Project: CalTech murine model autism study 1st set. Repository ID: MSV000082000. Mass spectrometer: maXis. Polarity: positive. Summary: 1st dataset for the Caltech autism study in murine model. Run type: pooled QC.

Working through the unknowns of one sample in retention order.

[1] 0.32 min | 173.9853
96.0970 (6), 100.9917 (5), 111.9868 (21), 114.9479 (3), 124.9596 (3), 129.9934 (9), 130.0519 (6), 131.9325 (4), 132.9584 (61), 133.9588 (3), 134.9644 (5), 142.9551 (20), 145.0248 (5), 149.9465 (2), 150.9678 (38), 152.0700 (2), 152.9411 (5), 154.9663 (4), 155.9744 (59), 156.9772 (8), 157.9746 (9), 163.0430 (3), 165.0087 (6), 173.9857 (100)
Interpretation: Likely inorganic or metal-containing ion. (p = 0.80)

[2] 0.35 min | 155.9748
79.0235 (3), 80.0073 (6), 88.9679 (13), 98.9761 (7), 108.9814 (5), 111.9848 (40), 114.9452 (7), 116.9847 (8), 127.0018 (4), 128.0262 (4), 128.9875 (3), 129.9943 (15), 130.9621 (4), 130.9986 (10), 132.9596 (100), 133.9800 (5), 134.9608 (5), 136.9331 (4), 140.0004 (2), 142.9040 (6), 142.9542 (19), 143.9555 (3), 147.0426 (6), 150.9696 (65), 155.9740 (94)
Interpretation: Likely inorganic or metal-containing ion. (p = 0.80)

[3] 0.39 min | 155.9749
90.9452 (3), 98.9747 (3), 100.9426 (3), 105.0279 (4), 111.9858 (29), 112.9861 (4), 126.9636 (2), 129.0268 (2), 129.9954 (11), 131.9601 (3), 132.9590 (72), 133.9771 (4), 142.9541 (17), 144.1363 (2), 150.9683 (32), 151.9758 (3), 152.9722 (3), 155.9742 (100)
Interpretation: Likely inorganic or metal-containing ion. (p = 0.80)

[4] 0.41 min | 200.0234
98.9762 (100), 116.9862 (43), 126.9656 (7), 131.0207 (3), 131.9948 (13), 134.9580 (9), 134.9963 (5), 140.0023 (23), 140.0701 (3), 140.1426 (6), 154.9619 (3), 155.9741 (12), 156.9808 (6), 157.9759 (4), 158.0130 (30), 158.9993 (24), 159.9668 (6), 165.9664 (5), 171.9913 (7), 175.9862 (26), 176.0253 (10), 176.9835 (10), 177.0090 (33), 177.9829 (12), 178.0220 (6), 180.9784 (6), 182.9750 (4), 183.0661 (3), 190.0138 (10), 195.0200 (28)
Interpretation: Probably not a sample metabolite as such: calcium adduct ion, CaC6H10NO4+. (p = 0.97)

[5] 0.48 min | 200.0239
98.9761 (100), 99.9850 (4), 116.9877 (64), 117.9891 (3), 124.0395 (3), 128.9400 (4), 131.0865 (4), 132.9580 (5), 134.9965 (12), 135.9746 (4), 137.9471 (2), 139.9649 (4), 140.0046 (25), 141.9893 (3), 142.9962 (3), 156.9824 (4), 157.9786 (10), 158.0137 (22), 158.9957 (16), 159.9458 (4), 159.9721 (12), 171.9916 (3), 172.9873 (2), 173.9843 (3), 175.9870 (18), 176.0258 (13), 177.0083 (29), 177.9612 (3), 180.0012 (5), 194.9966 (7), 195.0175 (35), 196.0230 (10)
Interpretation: Probably not a sample metabolite as such: calcium adduct ion, CaC6H10NO4+. (p = 0.97)

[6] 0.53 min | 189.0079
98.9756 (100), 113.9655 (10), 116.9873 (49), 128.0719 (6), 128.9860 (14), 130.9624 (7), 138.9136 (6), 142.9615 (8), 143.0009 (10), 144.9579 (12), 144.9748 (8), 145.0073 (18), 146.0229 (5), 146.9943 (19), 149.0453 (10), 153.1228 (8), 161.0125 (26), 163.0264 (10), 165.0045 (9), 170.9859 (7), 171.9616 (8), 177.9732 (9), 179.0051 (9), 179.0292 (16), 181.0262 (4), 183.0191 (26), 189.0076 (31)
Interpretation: Neutral losses: CO to 161.0125, C2H4O2 to 128.9860. No formula scored well. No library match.

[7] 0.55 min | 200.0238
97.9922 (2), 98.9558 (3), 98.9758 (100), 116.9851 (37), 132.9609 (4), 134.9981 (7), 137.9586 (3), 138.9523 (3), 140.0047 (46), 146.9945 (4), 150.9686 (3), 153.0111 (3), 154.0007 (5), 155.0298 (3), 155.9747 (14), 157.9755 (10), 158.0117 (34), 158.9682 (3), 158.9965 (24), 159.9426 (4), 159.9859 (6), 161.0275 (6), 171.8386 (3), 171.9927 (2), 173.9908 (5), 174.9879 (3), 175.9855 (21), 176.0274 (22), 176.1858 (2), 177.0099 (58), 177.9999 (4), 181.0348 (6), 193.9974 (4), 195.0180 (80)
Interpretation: Probably not a sample metabolite as such: calcium adduct ion, CaC6H10NO4+. (p = 0.97)

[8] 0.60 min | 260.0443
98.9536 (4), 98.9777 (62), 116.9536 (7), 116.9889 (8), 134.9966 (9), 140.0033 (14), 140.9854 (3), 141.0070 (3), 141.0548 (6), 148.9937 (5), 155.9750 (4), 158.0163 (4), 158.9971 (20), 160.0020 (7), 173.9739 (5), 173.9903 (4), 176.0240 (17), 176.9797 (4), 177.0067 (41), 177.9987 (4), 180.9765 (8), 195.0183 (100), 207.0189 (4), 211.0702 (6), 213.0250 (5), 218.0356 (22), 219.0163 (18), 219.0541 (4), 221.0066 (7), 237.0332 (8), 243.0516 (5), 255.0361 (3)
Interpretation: Probably not a sample metabolite as such: calcium adduct ion, CaC8H14NO6+. (p = 0.95)

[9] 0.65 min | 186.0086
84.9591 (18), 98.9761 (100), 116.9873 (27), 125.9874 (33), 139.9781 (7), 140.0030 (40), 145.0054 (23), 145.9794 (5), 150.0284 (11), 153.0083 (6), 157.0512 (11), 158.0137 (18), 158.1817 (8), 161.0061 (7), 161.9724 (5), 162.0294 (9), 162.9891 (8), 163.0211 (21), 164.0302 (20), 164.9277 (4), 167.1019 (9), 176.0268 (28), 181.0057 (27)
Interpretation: Probably not a sample metabolite as such: calcium adduct ion, CaC6H7N2ONa+. (p = 0.81)

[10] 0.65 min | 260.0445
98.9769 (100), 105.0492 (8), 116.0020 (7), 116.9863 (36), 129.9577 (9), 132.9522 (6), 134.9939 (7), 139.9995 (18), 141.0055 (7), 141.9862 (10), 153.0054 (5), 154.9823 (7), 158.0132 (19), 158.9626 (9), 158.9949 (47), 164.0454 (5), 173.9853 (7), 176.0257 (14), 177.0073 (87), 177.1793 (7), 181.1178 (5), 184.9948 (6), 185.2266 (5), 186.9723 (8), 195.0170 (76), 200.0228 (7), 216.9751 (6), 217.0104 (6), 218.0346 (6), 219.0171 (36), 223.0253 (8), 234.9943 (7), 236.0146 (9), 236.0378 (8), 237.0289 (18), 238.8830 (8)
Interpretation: Probably not a sample metabolite as such: calcium adduct ion, CaC8H14NO6+. (p = 0.95)

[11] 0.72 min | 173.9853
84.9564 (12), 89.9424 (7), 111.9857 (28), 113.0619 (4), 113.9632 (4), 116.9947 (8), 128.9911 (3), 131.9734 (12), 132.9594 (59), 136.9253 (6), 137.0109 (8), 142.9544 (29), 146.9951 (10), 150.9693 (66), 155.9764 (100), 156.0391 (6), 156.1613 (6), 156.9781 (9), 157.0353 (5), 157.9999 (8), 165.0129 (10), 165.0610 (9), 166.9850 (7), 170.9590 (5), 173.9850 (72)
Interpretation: Likely inorganic or metal-containing ion. (p = 0.80)

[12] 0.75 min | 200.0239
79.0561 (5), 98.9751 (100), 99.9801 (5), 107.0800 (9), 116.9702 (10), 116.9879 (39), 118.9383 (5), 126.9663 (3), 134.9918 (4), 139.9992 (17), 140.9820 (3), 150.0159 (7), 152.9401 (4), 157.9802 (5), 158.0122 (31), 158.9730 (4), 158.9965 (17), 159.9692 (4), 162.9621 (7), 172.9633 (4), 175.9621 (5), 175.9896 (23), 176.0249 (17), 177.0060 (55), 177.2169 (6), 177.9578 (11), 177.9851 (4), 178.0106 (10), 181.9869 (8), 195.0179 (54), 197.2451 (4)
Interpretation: Probably not a sample metabolite as such: calcium adduct ion, CaC6H10NO4+. (p = 0.97)

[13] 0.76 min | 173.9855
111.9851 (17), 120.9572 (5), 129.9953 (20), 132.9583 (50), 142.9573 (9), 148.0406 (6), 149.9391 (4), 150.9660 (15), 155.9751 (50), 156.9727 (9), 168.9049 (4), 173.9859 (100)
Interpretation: Likely inorganic or metal-containing ion. (p = 0.80)

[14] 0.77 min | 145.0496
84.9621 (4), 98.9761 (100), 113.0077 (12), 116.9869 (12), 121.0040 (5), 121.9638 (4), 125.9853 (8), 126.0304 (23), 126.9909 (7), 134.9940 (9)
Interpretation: Likely inorganic or metal-containing ion. (p = 0.80)

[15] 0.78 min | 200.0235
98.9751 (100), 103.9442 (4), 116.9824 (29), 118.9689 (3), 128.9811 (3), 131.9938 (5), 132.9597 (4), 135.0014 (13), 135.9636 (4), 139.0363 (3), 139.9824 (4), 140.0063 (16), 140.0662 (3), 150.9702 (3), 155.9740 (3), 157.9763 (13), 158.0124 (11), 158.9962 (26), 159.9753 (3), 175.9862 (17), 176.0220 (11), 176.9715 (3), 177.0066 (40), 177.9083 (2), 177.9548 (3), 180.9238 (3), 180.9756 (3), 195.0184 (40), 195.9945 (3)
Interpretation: Probably not a sample metabolite as such: calcium adduct ion, CaC6H10NO4+. (p = 0.97)

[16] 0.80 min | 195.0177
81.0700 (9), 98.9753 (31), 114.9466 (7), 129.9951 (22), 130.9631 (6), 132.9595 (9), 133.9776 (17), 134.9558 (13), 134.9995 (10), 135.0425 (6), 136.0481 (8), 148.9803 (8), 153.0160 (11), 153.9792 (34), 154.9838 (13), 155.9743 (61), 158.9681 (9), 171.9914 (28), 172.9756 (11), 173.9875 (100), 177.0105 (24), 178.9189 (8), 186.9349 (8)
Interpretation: Likely inorganic or metal-containing ion. (p = 0.80)
